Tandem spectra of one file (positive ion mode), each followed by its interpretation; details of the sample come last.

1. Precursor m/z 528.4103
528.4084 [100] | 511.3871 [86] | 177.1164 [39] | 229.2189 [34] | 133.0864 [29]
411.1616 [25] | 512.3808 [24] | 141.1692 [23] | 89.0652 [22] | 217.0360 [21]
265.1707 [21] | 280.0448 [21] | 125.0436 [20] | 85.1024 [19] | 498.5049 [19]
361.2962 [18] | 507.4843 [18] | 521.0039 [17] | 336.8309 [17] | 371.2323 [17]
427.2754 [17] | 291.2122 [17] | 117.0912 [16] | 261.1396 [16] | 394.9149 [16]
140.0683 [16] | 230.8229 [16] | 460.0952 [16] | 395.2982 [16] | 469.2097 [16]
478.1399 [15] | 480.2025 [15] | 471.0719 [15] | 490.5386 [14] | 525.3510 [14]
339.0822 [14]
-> Tentative composition C26H58NO9+. Some main peaks are unassigned, so the spectrum may be mixed. It comes off at 6.2 min.

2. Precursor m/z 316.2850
263.2354 [100] "C18H31O+ (2 H2O + NH3 lost)" | 281.2450 [52] "C18H33O2+ (H2O + NH3 lost)" | 97.1001 [51] "C7H13+" | 95.0846 [29] "C7H11+" | 109.1019 [27] "C8H13+"
281.2793 [27] | 264.2409 [25] | 161.1341 [24] | 245.2269 [24] "C18H29+ (H9NO3 lost)" | 121.0981 [21]
107.0847 [20] "C8H11+" | 181.1590 [20] | 199.1718 [18] | 83.0843 [17] "C6H11+" | 113.0945 [17] "C7H13O+"
125.1295 [17] | 139.1469 [17] "C10H19+" | 179.1434 [16] | 133.1013 [16] "C10H13+" | 190.1678 [14]
126.1374 [14] | 125.0979 [13] | 197.1561 [13] | 246.2283 [12] | 167.1381 [12]
85.1006 [12] "C6H13+" | 155.1047 [12] | 105.0689 [12] "C8H9+" | 119.0856 [12] "C9H11+" | 149.1315 [12] "C11H17+"
177.1623 [12] | 84.0858 [11] | 93.0752 [11] | 129.0905 [11] "C7H13O2+" | 137.1308 [11]
166.1294 [11]
-> Tentative composition C18H38NO3+. (p = 0.85). It comes off at 6.3 min.

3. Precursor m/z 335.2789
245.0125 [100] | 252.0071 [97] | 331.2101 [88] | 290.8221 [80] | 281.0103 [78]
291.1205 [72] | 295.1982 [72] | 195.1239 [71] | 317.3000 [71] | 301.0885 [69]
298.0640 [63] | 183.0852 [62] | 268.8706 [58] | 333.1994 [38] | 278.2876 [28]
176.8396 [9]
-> Composition C18H39O5+; not identified further. Another ion of the same compound would help confirm this. Some main peaks are unassigned, so the spectrum may be mixed. It comes off at 6.2 min.

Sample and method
Organism listed for the study: Homo sapiens
Mass spectrometer: maXis
Material: personal beauty product
Method: UPLC-Q-TOF maXis positive mode
Project: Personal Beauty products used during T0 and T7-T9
